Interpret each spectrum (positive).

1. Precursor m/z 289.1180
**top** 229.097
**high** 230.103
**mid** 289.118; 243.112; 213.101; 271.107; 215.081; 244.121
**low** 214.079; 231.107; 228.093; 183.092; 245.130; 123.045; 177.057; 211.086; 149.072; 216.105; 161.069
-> Likely formula C15H16N2O4 ([M+H]+, ion C15H17N2O4+). tR 3.5 min.
Assigned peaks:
215.081 C12H11N2O2+
229.097 C13H13N2O2+
243.112 C14H15N2O2+
271.107 C15H15N2O3+
289.118 C15H17N2O4+ precursor

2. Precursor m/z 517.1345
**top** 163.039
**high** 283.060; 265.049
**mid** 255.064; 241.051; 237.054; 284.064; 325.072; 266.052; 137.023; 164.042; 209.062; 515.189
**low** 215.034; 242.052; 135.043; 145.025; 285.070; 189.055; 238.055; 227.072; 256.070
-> [M+H]+ of C25H24O12; a weak lead is Isochlorogenic acid A, O=C(C=Cc1ccc(O)c(O)c1)OC1CC(O)(C(=O)O)CC(OC(=O)C=Cc2ccc(O)c(O)c2)C1O or something close to it. tR 3.6 min.
Ranked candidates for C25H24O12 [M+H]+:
O=C(C=Cc1ccc2c(c1)OC(=O)CC(c1ccc(O)c(O)c1)O2)OC1CC(O)(C(=O)O)CC(O)C1O (in silico) 0.08
Cynarin, O=C(C=Cc1ccc(O)c(O)c1)OC1CC(OC(=O)C=Cc2ccc(O)c(O)c2)(C(=O)O)CC(O)C1O 0.07
3,4-di-O-caffeoylquinic acid, O=C(C=Cc1ccc(O)c(O)c1)OC1CC(O)(C(=O)O)CC(O)C1OC(=O)C=Cc1ccc(O)c(O)c1 0.06
Isochlorogenic acid A, O=C(C=Cc1ccc(O)c(O)c1)OC1CC(O)(C(=O)O)CC(OC(=O)C=Cc2ccc(O)c(O)c2)C1O 0.05
none of these 0.74
Assigned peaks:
137.023 C7H5O3+
215.034 C12H7O4+
237.054 C15H9O3+
255.064 C15H11O4+
265.049 C16H9O4+
283.060 C16H11O5+

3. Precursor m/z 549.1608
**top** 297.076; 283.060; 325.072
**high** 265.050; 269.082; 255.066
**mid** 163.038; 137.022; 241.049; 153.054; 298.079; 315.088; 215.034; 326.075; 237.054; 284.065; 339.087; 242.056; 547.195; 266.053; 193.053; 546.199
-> Ion formula probably C26H29O13+. tR 3.6 min.
Assigned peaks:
153.054 C8H9O3+
215.034 C12H7O4+
237.054 C15H9O3+
241.049 C14H9O4+
255.066 C15H11O4+
265.050 C16H9O4+
283.060 C16H11O5+
297.076 C17H13O5+
315.088 C17H15O6+
325.072 C18H13O6+
339.087 C19H15O6+

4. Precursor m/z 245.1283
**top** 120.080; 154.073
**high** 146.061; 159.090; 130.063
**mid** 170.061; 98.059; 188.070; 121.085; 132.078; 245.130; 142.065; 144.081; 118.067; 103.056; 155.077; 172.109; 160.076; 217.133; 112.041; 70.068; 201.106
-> Likely cyclo(L-Phe-D-Pro), O=C1NC(Cc2ccccc2)C(=O)N2CCCC12 or a close isomer (C14H16N2O2, [M+H]+). Likely class: Carboxylic acids and derivatives. tR 3.6 min.
Ranked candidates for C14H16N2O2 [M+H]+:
cyclo(L-Phe-D-Pro), O=C1NC(Cc2ccccc2)C(=O)N2CCCC12 0.85
3-benzyl-6-propan-2-ylidenepiperazine-2,5-dione, CC(C)=C1NC(=O)C(Cc2ccccc2)NC1=O 0.03
none of these 0.12
Assigned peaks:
120.080 C8H10N+
142.065 C10H8N+
144.081 C10H10N+
146.061 C9H8NO+
154.073 C7H10N2O2+•
160.076 C10H10NO+
170.061 C11H8NO+
188.070 C11H10NO2+
217.133 C13H17N2O+
245.130 C14H17N2O2+ precursor

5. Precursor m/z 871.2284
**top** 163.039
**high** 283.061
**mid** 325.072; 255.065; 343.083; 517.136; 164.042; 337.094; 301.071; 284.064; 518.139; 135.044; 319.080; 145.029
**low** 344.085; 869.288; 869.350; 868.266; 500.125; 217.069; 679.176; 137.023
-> Ion formula probably C41H43O21+. tR 3.7 min.
Assigned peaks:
135.044 C8H7O2+
145.029 C9H5O2+
255.065 C15H11O4+
283.061 C16H11O5+
301.071 C16H13O6+
319.080 C16H15O7+
325.072 C18H13O6+
343.083 C18H15O7+
517.136 C25H25O12+

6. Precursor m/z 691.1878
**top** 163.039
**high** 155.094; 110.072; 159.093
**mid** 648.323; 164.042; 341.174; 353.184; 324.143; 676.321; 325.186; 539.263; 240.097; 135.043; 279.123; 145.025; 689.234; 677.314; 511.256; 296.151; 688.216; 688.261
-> The ion is C32H35O17+. This scan alone may not settle the call. tR 3.7 min.

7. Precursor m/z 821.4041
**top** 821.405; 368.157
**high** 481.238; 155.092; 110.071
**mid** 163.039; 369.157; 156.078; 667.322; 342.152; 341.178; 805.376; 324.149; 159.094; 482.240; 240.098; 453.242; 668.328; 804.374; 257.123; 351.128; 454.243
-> Ion formula probably C38H53N12O9+. tR 3.7 min.
Assigned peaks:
110.071 C5H8N3+
155.092 C6H11N4O+
240.098 C10H14N3O4+
257.123 C9H21O8+
324.149 C22H18N3+
351.128 C11H15N10O4+
805.376 C37H49N12O9+
821.405 C38H53N12O9+ precursor

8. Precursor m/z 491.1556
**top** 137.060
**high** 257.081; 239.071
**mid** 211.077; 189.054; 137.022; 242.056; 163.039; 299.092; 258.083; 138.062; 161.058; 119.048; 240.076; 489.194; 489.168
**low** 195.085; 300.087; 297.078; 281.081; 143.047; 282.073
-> Ion formula probably C24H27O11+. This scan alone may not settle the call. tR 3.7 min.
Assigned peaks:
119.048 C8H7O+
137.060 C8H9O2+
189.054 C11H9O3+
257.081 C15H13O4+
281.081 C17H13O4+
299.092 C17H15O5+

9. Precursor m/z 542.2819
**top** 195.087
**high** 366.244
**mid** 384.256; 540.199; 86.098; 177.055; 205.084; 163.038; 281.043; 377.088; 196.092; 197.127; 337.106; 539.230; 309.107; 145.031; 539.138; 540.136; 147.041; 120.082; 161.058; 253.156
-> Likely formula C24H39N5O9 ([M+H]+, ion C24H40N5O9+). This scan alone may not settle the call. tR 3.9 min.
Assigned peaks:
177.055 C10H9O3+
195.087 C8H11N4O2+
205.084 C10H11N3O2+•
253.156 C13H21N2O3+

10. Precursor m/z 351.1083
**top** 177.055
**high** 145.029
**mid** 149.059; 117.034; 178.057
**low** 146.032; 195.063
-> The ion is C17H19O8+. tR 3.9 min.
Ranked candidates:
3-O-Feruloylquinic acid, COc1cc(C=CC(=O)OC2CC(O)(C(=O)O)CC(O)C2O)ccc1O as [M+H-H2O]+ 0.30
3-Feruloyl-1,5-quinolactone, COc1cc(C=CC(=O)OC2CC3(O)CC(OC3=O)C2O)ccc1O as [M+H]+ 0.10
4-Feruloyl-1,5-quinolactone, COc1cc(C=CC(=O)OC2C(O)CC3(O)CC2OC3=O)ccc1O as [M+H]+ 0.08
4-Feruloylquinic acid, COc1cc(C=CC(=O)OC2C(O)CC(O)(C(=O)O)CC2O)ccc1O as [M+H-H2O]+ 0.07
COc1cc(C=CC(=O)OC2CC(C(=O)O)=CC(O)C2O)ccc1O as [M+H]+ 0.04
none of these 0.41
Assigned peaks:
117.034 C8H5O+
145.029 C9H5O2+
149.059 C9H9O2+
177.055 C10H9O3+

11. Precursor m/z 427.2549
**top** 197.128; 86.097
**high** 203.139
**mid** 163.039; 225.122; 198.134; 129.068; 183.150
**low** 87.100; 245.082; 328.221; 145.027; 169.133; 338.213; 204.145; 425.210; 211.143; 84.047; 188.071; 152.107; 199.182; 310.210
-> Likely formula C20H34N4O6 ([M+H]+, ion C20H35N4O6+). tR 4.0 min.
Ranked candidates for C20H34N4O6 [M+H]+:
CC(C)CC(NC(=O)C(CC(C)C)NC(=O)C1CCC(=O)N1)C(=O)NC(C)C(=O)O (in silico) 0.07
CCC(C)C(NC(=O)C1CCC(=O)N1)C(=O)NC(C(=O)NC(C)C(=O)O)C(C)CC (in silico) 0.05
CCC(C)C(NC(=O)C1CCC(=O)N1)C(=O)NC(CC(C)C)C(=O)NC(C)C(=O)O (in silico) 0.03
none of these 0.85
Assigned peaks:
86.097 C5H12N+
169.133 C9H17N2O+
183.150 C10H19N2O+
197.128 C10H17N2O2+
203.139 C9H19N2O3+

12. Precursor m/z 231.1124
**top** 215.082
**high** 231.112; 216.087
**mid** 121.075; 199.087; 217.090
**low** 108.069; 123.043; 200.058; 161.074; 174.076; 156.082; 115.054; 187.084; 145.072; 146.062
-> Likely formula C13H14N2O2 ([M+H]+, ion C13H15N2O2+). tR 4.0 min.
Ranked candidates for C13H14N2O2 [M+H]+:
2-methoxy-4-[(E)-2-(5-methyl-1H-pyrazol-3-yl)ethenyl]phenol, COc1cc(C=Cc2cc(C)[nH]n2)ccc1O 0.08
3-methoxy-4-[(E)-2-(5-methyl-1H-pyrazol-3-yl)ethenyl]phenol, COc1cc(O)ccc1C=Cc1cc(C)[nH]n1 0.05
2-methoxy-5-[2-(5-methyl-1H-pyrazol-3-yl)ethenyl]phenol, COc1ccc(C=Cc2cc(C)[nH]n2)cc1O 0.04
none of these 0.83
Assigned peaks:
121.075 C7H9N2+
199.087 C12H11N2O+
215.082 C12H11N2O2+
231.112 C13H15N2O2+ precursor

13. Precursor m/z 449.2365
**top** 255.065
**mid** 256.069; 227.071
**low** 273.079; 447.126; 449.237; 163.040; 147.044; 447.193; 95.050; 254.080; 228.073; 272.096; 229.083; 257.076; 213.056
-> The ion is C20H34N4NaO6+. This ion alone may not settle the call. Much of the strong signal is not assigned to this ion. tR 4.0 min.

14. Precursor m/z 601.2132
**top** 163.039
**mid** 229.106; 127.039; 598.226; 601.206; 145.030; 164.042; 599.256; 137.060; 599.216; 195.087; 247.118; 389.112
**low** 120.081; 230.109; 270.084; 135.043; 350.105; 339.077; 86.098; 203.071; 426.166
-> By mass alone: 137.060 C8H9O2+, 127.039 C6H7O3+. tR 4.0 min.

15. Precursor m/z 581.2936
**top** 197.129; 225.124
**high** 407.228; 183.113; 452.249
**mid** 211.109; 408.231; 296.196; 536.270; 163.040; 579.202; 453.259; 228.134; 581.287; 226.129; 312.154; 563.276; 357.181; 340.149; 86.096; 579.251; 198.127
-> Ion formula probably C26H41N6O9+. tR 4.1 min.
Assigned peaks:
86.096 C5H12N+
183.113 C9H15N2O2+
197.129 C10H17N2O2+
198.127 C14H16N+
225.124 C11H17N2O3+
228.134 C10H18N3O3+
296.196 C15H26N3O3+
357.181 C20H25N2O4+
452.249 C21H34N5O6+
453.259 C23H37N2O7+
536.270 C25H38N5O8+
581.287 C26H41N6O9+ precursor

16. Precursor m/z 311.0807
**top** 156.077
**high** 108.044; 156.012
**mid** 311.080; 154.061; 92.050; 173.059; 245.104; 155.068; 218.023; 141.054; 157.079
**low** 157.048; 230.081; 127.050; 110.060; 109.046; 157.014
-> Likely Sulfadimethoxine, COc1cc(NS(=O)(=O)c2ccc(N)cc2)nc(OC)n1 (C12H14N4O4S, [M+H]+). Likely class: Benzene and substituted derivatives. tR 4.4 min.
Ranked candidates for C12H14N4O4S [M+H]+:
Sulfadimethoxine, COc1cc(NS(=O)(=O)c2ccc(N)cc2)nc(OC)n1 0.79
sulphamoprine, COc1cc(OC)nc(NS(=O)(=O)c2ccc(N)cc2)n1 0.09
Sulfadoxine, COc1ncnc(NS(=O)(=O)c2ccc(N)cc2)c1OC 0.05
none of these 0.07
Assigned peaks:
92.050 C6H6N+ from *c1ccc(N)cc1
108.044 C6H6NO+
127.050 C5H7N2O2+
154.061 C6H8N3O2+ from *Nc1cc(OC)nc(OC)n1
156.012 C6H6NO2S+ from *S(=O)(=O)c1ccc(N)cc1
156.077 C6H10N3O2+ from *Nc1cc(OC)nc(OC)n1
218.023 C6H8N3O4S+ from *S(=O)(=O)Nc1cc(OC)nc(OC)n1
245.104 C12H13N4O2+
311.080 C12H15N4O4S+ precursor

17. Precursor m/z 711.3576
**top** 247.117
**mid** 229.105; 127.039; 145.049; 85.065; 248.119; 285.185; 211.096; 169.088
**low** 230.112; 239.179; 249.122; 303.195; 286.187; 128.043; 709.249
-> Ion formula probably C36H55O14+. tR 4.6 min.
Assigned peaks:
85.065 C5H9O+
127.039 C6H7O3+
145.049 C6H9O4+
211.096 C11H15O4+
247.117 C11H19O6+
285.185 C19H25O2+

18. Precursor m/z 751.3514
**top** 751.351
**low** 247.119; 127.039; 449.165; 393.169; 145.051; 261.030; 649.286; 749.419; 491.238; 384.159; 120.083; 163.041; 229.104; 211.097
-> Ion formula probably C36H56NaO15+. This scan alone may not settle the call. tR 4.6 min.
Assigned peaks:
127.039 C6H7O3+
211.097 C11H15O4+
229.104 C9H18NaO5+
393.169 C24H25O5+
449.165 C19H29O12+
649.286 C33H45O13+
751.351 C36H56NaO15+ precursor

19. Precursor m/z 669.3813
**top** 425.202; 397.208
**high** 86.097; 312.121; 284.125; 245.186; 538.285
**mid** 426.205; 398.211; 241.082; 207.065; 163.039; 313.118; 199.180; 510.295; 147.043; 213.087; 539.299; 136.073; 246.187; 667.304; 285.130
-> Likely formula C31H52N6O10 ([M+H]+, ion C31H53N6O10+). tR 4.6 min.
Assigned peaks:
86.097 C5H12N+
147.043 C9H7O2+
199.180 C11H23N2O+
207.065 C11H11O4+
213.087 C9H13N2O4+
241.082 C10H13N2O5+
245.186 C12H25N2O3+
313.118 C17H17N2O4+
425.202 C19H29N4O7+
510.295 C29H40N3O5+
538.285 C25H40N5O8+

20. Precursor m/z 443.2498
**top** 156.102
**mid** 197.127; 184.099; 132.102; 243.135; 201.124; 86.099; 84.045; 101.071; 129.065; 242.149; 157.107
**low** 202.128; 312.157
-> Ion formula probably C20H35N4O7+. tR 4.7 min.
Assigned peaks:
101.071 C4H9N2O+
132.102 C6H14NO2+
156.102 C8H14NO2+
184.099 C12H12N2+•
201.124 C9H17N2O3+
243.135 C11H19N2O4+

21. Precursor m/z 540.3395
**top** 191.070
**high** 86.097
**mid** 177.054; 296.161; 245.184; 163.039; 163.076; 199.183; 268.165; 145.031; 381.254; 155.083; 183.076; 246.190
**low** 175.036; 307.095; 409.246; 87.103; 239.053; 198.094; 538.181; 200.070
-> Likely formula C26H45N5O7 ([M+H]+, ion C26H46N5O7+). Likely class: Polypeptides. This scan alone may not settle the call. tR 4.7 min.
Assigned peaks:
86.097 C5H12N+
163.076 C10H11O2+
175.036 C5H7N2O5+
177.054 C10H9O3+
183.076 C8H11N2O3+
191.070 C11H11O3+
268.165 C13H22N3O3+
296.161 C14H22N3O4+
381.254 C24H33N2O2+

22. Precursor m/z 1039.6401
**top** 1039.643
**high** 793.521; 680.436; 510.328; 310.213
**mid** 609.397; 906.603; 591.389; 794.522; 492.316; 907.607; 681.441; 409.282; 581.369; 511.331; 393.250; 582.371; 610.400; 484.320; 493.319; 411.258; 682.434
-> Ion formula probably C49H87N10O14+. tR 4.7 min.
Assigned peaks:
310.213 C16H28N3O3+
907.607 C42H83N8O13+
1039.643 C49H87N10O14+ precursor

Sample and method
Source given for the study: food metagenome
Mass spectrometer: maXis
Preparation in this study: Ethanol extraction (FoodOmics protocol); C18 reversed-phase UHPLC; Bruker maXis Impact qTOF, positive polarity, MS and MS/MS.
Method: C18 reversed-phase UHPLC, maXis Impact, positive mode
Extract: ethanol
Material: coffee
Study: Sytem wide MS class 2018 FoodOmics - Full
